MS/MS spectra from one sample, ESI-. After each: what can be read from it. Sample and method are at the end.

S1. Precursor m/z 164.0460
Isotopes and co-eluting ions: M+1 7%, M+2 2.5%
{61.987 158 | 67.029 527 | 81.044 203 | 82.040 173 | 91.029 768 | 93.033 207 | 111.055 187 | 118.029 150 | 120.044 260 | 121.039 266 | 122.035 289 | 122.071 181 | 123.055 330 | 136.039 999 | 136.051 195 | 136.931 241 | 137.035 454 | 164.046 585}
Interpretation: Ion formula probably C7H6N3O2-. Retention 241 s.
Assigned peaks: 67.029 C3H3N2- (C4H3NO2 lost) | 82.040 C3H4N3- (C4H2O2 lost) | 91.029 C5H3N2- (C2H3NO2 lost) | 121.039 C6H5N2O- (HNCO lost) | 122.035 C5H4N3O- (C2H2O lost) | 136.051 C6H6N3O- (CO lost) | 137.035 C6H5N2O2- (HCN lost) | 164.046 C7H6N3O2- precursor

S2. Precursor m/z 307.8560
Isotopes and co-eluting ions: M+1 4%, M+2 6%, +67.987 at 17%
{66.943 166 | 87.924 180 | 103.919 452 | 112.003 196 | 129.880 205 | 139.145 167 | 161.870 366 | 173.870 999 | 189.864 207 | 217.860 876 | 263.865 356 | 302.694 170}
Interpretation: Reads as inorganic or metal-containing ion. Retention 243 s.

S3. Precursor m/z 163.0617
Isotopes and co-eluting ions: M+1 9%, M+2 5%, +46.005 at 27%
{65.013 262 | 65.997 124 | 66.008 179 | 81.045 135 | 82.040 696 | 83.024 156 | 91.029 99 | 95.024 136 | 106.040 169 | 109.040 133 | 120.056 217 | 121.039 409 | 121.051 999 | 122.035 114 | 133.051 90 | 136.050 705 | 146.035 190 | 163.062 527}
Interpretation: Ion formula probably C7H7N4O-. The call may need more than this one scan. Retention 293 s.
Assigned peaks: 65.997 C3NO- (C4H7N3 lost) | 81.045 C4H5N2- (C3H2N2O lost) | 82.040 C3H4N3- (C4H3NO lost) | 91.029 C5H3N2- (C2H4N2O lost) | 106.040 C5H4N3- (C2H3NO lost) | 109.040 C5H5N2O- (C2H2N2 lost) | 120.056 C6H6N3- (HNCO lost) | 121.039 C6H5N2O- (CH2N2 lost) | 121.051 C5H5N4- (C2H2O lost) | 122.035 C5H4N3O- (C2H3N lost) | 133.051 C6H5N4- (CH2O lost) | 136.050 C6H6N3O- (HCN lost) | 146.035 C7H4N3O- (NH3 lost) | 163.062 C7H7N4O- precursor

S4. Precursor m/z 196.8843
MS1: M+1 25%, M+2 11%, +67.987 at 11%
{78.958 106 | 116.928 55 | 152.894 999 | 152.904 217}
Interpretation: Reads as inorganic or metal-containing ion. Retention 242 s.

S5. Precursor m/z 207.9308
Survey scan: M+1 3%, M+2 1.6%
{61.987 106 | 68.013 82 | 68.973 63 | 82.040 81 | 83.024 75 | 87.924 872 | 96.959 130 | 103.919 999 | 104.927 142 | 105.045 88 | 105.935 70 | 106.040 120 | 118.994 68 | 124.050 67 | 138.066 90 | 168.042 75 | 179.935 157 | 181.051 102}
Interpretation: Reads as inorganic or metal-containing ion. Retention 285 s.

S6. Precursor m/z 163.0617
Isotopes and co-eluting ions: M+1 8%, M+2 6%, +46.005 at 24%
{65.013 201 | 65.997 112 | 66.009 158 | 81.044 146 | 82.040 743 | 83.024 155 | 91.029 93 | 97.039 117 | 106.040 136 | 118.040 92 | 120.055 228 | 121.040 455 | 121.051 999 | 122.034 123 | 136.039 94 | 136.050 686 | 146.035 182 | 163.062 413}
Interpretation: Ion formula probably C7H7N4O-. The call may need more than this one scan. Retention 314 s.
Assigned peaks: 65.013 C3HN2- (C4H6N2O lost) | 65.997 C3NO- (C4H7N3 lost) | 82.040 C3H4N3- (C4H3NO lost) | 106.040 C5H4N3- (C2H3NO lost) | 118.040 C6H4N3- (CH3NO lost) | 120.055 C6H6N3- (HNCO lost) | 121.040 C6H5N2O- (CH2N2 lost) | 121.051 C5H5N4- (C2H2O lost) | 136.050 C6H6N3O- (HCN lost) | 146.035 C7H4N3O- (NH3 lost) | 163.062 C7H7N4O- precursor

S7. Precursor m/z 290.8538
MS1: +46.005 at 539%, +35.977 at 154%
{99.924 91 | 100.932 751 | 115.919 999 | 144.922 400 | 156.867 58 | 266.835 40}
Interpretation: Reads as inorganic or metal-containing ion. Retention 242 s.

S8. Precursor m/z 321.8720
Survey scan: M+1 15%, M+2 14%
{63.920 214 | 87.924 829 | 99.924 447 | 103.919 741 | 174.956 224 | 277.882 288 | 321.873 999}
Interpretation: Reads as inorganic or metal-containing ion. Retention 245 s.

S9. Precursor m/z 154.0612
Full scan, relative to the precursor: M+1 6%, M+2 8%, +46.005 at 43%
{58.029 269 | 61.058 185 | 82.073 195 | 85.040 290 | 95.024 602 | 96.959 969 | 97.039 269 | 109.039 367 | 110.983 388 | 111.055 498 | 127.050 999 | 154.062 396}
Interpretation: Mass differences fit HCN to 127.050, HNCO to 111.055, CH3NO to 109.039. Formula: undetermined. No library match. Retention 242 s.

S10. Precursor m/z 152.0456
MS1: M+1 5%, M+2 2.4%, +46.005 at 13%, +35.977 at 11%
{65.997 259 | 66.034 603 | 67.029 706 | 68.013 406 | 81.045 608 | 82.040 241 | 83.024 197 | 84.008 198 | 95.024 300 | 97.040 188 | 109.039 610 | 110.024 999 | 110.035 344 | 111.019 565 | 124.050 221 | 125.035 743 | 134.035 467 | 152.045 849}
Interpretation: Ion formula probably C6H6N3O2-. Retention 276 s.
Assigned peaks: 65.997 C3NO- (C3H6N2O lost) | 66.034 C4H4N- (C2H2N2O2 lost) | 81.045 C4H5N2- (C2HNO2 lost) | 82.040 C3H4N3- (C3H2O2 lost) | 83.024 C3H3N2O- (C3H3NO lost) | 84.008 C3H2NO2- (C3H4N2 lost) | 95.024 C4H3N2O- (C2H3NO lost) | 97.040 C4H5N2O- (C2HNO lost) | 109.039 C5H5N2O- (HNCO lost) | 110.024 C5H4NO2- (CH2N2 lost) | 110.035 C4H4N3O- (C2H2O lost) | 111.019 C4H3N2O2- (C2H3N lost) | 124.050 C5H6N3O- (CO lost) | 125.035 C5H5N2O2- (HCN lost) | 134.035 C6H4N3O- (H2O lost) | 152.045 C6H6N3O2- precursor

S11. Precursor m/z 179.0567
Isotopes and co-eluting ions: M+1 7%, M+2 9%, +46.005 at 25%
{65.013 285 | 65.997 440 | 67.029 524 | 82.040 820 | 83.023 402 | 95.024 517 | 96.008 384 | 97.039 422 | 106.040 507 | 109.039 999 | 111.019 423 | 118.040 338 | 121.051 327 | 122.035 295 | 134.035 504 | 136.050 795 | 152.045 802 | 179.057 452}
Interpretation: Mass differences fit HCN to 152.045, HNCO to 136.050, CH3NO to 134.035. Formula: undetermined. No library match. Retention 276 s.

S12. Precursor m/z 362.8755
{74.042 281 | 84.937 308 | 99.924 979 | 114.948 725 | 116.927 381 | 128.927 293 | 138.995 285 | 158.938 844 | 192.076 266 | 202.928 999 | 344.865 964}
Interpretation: Reads as inorganic or metal-containing ion. Retention 245 s.

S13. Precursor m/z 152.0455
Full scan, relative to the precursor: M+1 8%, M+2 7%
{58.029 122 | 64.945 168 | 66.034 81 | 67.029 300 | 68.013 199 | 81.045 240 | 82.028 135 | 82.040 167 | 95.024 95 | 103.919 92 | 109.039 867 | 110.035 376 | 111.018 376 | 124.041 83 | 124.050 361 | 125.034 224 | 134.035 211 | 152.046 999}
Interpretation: Mass differences fit HCN to 125.034, CO to 124.050, C2H2O to 110.035, HNCO to 109.039. Formula: undetermined. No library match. Retention 243 s.

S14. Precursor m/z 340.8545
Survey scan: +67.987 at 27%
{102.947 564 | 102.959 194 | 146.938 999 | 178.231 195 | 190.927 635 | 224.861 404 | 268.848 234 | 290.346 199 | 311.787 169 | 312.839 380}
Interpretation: Reads as inorganic or metal-containing ion. Retention 245 s.

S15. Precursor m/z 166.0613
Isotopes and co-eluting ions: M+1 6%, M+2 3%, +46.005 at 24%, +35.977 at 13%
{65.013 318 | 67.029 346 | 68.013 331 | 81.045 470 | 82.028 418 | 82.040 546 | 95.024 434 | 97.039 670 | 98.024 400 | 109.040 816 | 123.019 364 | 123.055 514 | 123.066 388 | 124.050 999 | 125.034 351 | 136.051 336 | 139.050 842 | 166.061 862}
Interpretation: Mass differences fit HCN to 139.050, CH2O to 136.051, C2H2O to 124.050, HNCO to 123.055. Low-mass fragments fit 139.050 C6H7N2O2-, 136.051 C6H6N3O-, 123.019 C5H3N2O2-. Formula: undetermined. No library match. Retention 292 s.

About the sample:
Sample origin: Homo sapiens
MS platform: Thermo Q Exactive HF hybrid Orbitrap
Study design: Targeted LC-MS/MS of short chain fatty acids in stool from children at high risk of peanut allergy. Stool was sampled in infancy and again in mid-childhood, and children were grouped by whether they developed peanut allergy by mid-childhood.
Sample: method: reversed phase C18, negative mode, targeted PRM, derivatized SCFA; time: infancy; material: stool; clinical group: no peanut allergy; chromatography: Reversed phase; Acquity BEH C18 (150 x 2mm, 1.7um)
Dataset: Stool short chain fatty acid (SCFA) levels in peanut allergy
